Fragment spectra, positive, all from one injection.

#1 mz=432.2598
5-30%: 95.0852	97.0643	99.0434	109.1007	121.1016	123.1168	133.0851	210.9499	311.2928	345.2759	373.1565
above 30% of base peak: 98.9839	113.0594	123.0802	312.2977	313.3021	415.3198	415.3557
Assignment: By mass alone: 123.1168 C9H15+, 123.0802 C8H11O+, 121.1016 C9H13+, 113.0594 C6H9O2+, 109.1007 C8H13+, 95.0852 C7H11+. Retention 691 s.

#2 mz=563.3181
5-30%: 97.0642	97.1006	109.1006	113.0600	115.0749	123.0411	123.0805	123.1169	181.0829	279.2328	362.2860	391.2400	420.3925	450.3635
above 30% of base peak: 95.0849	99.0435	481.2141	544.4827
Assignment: By mass alone: 123.1169 C9H15+, 123.0805 C8H11O+, 115.0749 C6H11O2+, 113.0600 C6H9O2+, 109.1006 C8H13+, 97.1006 C7H13+, 95.0849 C7H11+. Retention 692 s.

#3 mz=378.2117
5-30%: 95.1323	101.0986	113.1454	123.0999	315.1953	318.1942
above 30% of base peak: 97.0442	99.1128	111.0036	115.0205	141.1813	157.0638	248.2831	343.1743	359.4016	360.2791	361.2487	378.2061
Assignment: Neutral losses: H2O + NH3 to 343.1743. Retention 696 s.

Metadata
Sample origin: Homo sapiens
Acquired on: LTQ Velos ETD
Sample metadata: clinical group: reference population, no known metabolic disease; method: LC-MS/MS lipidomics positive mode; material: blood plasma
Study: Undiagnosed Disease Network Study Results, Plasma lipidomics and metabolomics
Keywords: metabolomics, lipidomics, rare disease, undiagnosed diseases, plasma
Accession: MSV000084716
